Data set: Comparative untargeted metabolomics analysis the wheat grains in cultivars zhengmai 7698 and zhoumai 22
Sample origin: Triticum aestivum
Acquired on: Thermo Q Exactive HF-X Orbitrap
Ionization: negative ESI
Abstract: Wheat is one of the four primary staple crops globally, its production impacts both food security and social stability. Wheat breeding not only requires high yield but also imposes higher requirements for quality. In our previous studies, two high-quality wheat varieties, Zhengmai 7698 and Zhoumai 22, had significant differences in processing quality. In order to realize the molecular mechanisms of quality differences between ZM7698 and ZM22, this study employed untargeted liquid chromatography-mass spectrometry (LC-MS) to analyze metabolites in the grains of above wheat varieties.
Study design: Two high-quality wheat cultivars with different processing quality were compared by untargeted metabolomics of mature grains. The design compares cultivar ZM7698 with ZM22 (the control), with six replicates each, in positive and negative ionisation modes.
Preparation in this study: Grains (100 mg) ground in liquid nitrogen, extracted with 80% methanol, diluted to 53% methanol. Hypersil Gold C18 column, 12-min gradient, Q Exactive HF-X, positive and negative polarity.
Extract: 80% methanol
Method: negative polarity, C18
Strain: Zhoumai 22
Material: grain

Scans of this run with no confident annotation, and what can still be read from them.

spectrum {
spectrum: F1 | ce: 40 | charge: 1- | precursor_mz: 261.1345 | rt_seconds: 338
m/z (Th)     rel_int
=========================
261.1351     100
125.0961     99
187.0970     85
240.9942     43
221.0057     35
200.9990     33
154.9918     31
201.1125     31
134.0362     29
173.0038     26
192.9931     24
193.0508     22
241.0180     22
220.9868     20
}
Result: Neutral losses: C2H4O2 to 201.1125. No confident formula. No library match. The spectrum may be mixed.

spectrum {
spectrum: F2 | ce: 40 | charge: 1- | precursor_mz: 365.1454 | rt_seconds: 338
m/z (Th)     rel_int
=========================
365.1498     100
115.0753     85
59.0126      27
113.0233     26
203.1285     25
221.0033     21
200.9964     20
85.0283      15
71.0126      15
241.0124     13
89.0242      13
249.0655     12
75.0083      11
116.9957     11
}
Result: No confident formula. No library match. The spectrum may be mixed.

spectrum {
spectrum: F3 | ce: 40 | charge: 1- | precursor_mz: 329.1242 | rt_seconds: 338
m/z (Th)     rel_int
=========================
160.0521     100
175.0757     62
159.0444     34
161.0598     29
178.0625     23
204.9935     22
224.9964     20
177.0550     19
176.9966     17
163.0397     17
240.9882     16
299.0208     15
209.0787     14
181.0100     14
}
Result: Best ion formula, uncertain: C15H21O8-. Estimated probability 0.82. The spectrum may be mixed.
Fragment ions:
m/z 178.0625 C10H10O3-•
m/z 177.0550 C10H9O3- (loss of C5H12O5)
m/z 175.0757 C11H11O2- (loss of C4H10O6)
m/z 163.0397 C9H7O3- (loss of C6H14O5)
m/z 161.0598 C10H9O2- (loss of C5H12O6)
m/z 160.0521 C10H8O2-•
m/z 159.0444 C10H7O2- (loss of C5H14O6)

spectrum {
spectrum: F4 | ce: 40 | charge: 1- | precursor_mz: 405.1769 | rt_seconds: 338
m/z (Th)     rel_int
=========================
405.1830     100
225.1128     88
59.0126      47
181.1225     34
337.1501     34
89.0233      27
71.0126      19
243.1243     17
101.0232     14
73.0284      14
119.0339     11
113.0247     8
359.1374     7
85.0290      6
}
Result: Neutral losses: C6H12O6 to 225.1128. No confident formula. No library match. The spectrum may be mixed.

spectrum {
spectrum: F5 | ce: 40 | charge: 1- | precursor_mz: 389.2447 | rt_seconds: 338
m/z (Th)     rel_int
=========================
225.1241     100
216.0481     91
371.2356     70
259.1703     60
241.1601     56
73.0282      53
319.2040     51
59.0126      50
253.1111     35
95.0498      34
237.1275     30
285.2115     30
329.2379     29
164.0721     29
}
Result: No confident formula. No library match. The spectrum may be mixed.

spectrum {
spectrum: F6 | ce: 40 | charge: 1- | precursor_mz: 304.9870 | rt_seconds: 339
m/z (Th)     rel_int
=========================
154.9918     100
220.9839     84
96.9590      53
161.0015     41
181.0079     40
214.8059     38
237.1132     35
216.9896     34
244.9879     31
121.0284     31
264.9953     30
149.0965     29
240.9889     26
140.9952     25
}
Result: Best ion formula, uncertain: C7H4F6NaO5-. Another ion of the same compound would help confirm this. Estimated probability 0.52. The spectrum may be mixed.
Fragment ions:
m/z 244.9879 C4H3F6O5- (loss of C3HNa)
m/z 240.9889 C6H3F5NaO3- (loss of CHFO2)
m/z 216.9896 C4H3F5NaO3- (loss of C3HFO2)
m/z 181.0079 C4H3F6O- (loss of C3HNaO4)
m/z 154.9918 C5H2F2NaO2- (loss of C2H2F4O3)

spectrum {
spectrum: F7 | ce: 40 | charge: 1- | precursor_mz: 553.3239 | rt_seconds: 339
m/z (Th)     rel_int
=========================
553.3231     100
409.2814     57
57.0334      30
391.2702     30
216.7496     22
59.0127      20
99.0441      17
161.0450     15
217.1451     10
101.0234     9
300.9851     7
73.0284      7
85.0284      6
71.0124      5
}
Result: Ranked ion formulas (unconfirmed): C27H45N4O8- (83% of fragment height). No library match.

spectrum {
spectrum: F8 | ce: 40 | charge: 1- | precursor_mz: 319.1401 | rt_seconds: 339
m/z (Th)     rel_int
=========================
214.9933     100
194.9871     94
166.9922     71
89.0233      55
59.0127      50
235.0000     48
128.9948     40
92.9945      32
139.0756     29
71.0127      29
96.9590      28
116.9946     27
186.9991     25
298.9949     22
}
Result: Composition C14H23O8-; not identified further. Much of the strong signal is not assigned to this ion. The spectrum may be mixed.

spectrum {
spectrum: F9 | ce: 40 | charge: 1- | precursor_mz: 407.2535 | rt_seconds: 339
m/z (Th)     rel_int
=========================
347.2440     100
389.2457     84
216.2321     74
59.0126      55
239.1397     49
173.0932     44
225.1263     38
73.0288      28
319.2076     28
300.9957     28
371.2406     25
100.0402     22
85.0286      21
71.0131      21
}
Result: No confident formula. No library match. The spectrum may be mixed.

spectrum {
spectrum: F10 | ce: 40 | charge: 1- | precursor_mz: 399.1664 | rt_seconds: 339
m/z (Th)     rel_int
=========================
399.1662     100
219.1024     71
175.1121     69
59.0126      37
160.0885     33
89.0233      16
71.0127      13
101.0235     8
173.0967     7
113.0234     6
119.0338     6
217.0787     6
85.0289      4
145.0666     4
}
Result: Neutral losses: C6H12O6 to 219.1024. No confident formula. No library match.

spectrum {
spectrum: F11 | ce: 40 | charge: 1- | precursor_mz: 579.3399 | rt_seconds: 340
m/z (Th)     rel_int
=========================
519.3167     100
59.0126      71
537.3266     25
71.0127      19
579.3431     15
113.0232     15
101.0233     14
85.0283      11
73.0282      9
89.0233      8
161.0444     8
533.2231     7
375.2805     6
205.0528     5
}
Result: Composition C28H51O12-; not identified further. Estimated probability 0.99.
Fragment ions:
m/z 537.3266 C26H49O11- (loss of C2H2O)
m/z 161.0444 C6H9O5-
m/z 113.0232 C5H5O3-
m/z 101.0233 C4H5O3-
m/z 89.0233 C3H5O3-
m/z 85.0283 C4H5O2-
m/z 73.0282 C3H5O2-
m/z 71.0127 C3H3O2-
m/z 59.0126 C2H3O2-

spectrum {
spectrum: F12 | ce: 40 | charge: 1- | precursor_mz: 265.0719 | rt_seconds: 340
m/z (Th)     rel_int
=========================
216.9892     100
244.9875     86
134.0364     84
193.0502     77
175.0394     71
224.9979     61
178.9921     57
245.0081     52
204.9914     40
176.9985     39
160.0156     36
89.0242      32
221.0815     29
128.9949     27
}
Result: Composition C13H13O6-; not identified further. The spectrum may be mixed.

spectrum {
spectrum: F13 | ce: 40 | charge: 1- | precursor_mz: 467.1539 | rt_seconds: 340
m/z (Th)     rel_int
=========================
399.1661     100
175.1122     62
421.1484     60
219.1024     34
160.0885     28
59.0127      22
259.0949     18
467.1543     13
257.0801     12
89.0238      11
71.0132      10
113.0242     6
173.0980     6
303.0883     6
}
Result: No confident formula. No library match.

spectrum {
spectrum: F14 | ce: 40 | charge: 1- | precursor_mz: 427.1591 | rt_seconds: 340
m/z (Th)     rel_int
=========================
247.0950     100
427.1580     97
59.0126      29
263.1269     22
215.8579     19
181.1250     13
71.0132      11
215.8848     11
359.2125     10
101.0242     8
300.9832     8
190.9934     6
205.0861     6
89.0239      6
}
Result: Neutral losses: C6H12O6 to 247.0950. No confident formula. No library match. The spectrum may be mixed.

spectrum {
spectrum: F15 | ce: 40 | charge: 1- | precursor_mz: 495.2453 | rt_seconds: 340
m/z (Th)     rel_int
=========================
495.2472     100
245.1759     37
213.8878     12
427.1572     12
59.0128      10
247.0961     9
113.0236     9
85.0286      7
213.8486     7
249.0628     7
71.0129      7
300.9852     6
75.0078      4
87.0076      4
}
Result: No confident formula. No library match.

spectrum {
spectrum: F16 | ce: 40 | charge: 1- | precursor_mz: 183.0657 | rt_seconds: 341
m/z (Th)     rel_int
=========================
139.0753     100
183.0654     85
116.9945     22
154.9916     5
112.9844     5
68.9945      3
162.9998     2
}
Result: Neutral losses: CO2 to 139.0753. Ranked ion formulas (unconfirmed): C9H11O4- (41% of fragment height). Top candidate: [M-H]- of C9H12O4. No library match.

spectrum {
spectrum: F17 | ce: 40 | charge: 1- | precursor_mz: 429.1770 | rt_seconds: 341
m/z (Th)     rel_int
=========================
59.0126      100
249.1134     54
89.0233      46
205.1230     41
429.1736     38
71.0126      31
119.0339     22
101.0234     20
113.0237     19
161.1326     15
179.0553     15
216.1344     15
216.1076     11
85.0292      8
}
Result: Best ion formula, uncertain: C20H29O10-. This scan alone may not settle the call. Estimated probability 0.80. The spectrum may be mixed.
Possible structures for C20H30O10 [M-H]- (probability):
CC(C=CC(=O)O)=CC=CCC(OC1OC(CO)C(O)C(O)C1O)C(C)CC(=O)O 0.11
none of these 0.89
Fragment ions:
m/z 429.1736 C20H29O10- (precursor)
m/z 205.1230 C13H17O2-
m/z 179.0553 C6H11O6-
m/z 161.1326 C12H17-
m/z 119.0339 C4H7O4-
m/z 113.0237 C5H5O3-
m/z 101.0234 C4H5O3-
m/z 89.0233 C3H5O3-
m/z 85.0292 C4H5O2-
m/z 71.0126 C3H3O2-
m/z 59.0126 C2H3O2-

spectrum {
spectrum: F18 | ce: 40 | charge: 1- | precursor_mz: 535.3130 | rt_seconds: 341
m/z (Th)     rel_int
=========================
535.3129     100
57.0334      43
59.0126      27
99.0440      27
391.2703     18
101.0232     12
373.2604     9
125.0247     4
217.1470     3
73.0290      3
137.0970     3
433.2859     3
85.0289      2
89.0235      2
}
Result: No confident formula. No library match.

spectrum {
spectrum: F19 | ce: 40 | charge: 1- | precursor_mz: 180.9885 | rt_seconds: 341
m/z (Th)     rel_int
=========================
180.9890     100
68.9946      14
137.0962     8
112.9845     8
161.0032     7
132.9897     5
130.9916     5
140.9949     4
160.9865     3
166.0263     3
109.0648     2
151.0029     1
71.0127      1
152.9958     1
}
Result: No confident formula. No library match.

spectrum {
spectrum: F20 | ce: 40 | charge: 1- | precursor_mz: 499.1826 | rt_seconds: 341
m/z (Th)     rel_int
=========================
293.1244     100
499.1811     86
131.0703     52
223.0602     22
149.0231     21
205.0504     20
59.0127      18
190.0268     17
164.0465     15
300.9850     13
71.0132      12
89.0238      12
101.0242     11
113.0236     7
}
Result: No confident formula. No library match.

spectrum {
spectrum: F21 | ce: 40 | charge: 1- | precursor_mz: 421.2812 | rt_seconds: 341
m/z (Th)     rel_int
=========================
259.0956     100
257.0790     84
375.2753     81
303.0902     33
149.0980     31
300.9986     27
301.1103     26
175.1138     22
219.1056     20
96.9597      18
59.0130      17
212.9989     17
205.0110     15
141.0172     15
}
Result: Best ion formula, uncertain: C21H41O8-. Another ion of the same compound would help confirm this. The spectrum may be mixed.

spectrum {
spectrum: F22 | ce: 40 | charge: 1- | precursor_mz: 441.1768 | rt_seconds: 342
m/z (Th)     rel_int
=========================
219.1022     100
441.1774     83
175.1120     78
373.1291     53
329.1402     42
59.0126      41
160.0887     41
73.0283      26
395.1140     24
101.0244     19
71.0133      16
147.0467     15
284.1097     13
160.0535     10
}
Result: No confident formula. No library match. The spectrum may be mixed.

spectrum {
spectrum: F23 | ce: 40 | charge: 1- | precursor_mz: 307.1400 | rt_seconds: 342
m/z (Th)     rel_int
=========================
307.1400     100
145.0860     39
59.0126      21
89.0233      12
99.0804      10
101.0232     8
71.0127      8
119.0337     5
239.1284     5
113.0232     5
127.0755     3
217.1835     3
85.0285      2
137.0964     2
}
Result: Neutral losses: C6H10O5 to 145.0860. No confident formula. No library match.

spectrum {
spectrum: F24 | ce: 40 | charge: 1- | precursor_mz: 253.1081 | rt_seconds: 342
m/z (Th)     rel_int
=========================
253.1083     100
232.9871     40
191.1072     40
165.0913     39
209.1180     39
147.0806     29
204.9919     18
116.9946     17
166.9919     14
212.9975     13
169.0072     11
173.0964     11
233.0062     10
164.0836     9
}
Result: Neutral losses: CO2 to 209.1180. No confident formula. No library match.

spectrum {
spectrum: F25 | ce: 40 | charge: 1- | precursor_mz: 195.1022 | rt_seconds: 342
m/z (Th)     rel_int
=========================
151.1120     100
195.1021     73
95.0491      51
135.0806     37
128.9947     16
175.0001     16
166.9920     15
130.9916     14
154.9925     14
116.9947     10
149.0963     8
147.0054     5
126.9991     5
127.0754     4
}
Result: Best ion formula, uncertain: C11H15O3-. Estimated probability 0.61.
Fragment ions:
m/z 195.1021 C11H15O3- (precursor)
m/z 151.1120 C10H15O- (loss of CO2)
m/z 149.0963 C10H13O- (loss of CH2O2)
m/z 135.0806 C9H11O- (loss of C2H4O2)
m/z 95.0491 C6H7O- (loss of C5H8O2)

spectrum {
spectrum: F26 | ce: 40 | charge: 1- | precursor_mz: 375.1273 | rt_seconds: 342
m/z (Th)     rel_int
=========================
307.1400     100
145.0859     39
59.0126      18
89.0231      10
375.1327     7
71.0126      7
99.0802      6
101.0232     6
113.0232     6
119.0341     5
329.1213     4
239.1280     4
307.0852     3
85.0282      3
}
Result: Best ion formula, uncertain: C14H24NaO10-. Another ion of the same compound would help confirm this.

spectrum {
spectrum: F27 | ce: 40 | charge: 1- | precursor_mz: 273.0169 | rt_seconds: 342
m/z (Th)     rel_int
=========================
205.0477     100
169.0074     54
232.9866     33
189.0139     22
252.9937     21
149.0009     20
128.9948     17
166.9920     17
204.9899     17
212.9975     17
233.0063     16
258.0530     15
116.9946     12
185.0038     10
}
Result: Best ion formula, uncertain: C11H10ClO6-. Another ion of the same compound would help confirm this. The spectrum may be mixed.

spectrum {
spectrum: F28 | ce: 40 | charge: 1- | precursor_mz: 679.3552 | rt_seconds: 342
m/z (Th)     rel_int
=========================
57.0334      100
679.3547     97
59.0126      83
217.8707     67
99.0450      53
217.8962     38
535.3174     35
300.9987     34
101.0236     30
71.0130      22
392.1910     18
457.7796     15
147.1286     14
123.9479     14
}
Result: No confident formula. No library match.

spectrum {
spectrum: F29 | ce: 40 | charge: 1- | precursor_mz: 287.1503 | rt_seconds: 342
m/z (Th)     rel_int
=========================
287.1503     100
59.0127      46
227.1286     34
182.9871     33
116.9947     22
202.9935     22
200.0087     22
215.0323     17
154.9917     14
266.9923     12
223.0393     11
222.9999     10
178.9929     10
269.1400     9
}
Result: Neutral losses: C2H4O2 to 227.1286. No confident formula. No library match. The spectrum may be mixed.
